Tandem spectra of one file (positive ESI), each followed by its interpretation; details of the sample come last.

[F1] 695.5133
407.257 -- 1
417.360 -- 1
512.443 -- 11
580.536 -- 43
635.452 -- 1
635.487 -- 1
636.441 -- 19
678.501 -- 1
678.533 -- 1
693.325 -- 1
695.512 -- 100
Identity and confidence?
Best ion formula, uncertain: C37H73N2NaO6P+. This ion alone may not settle the call. Retention 4.6 min.

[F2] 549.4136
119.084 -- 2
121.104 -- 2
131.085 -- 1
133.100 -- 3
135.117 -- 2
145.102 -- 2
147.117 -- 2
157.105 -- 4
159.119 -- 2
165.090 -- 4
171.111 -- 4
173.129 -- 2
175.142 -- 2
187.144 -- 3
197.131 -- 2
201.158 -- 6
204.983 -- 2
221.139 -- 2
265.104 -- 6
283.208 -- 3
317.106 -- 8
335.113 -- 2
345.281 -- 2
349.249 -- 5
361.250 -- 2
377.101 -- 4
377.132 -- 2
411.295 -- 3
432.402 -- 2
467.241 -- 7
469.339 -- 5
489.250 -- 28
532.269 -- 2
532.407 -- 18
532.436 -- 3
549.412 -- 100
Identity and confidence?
Small ions: 147.117 C11H15+, 145.102 C11H13+, 135.117 C10H15+, 131.085 C10H11+. No confident formula. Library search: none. Retention 4.7 min.

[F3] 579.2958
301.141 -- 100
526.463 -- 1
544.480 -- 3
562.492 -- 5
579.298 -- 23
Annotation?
Best ion formula, uncertain: C32H44NaO8+. This scan alone may not settle the call. (p = 0.86). Retention 5.1 min.
Annotated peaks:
- 301.141 = C16H22NaO4+
- 579.298 = C32H44NaO8+ (precursor)

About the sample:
Sample metadata: run type: pooled QC
Study: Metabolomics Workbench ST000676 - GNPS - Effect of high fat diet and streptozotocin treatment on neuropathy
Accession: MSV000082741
